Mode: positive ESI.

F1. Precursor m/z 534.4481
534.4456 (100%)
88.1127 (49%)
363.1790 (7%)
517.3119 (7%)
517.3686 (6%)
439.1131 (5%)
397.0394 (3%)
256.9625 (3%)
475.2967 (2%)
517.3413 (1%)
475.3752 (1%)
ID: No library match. Ranked ion formulas (unconfirmed): C33H60NO4+ (34% of fragment height). Low-mass fragments fit 88.1127 C5H14N+. It comes off at 331 s.

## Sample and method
Organism: Mus musculus
This injection: time: 24 weeks of age; strain: C57BL/6; material: sciatic nerve; treatment: high-fat diet plus streptozotocin
Study: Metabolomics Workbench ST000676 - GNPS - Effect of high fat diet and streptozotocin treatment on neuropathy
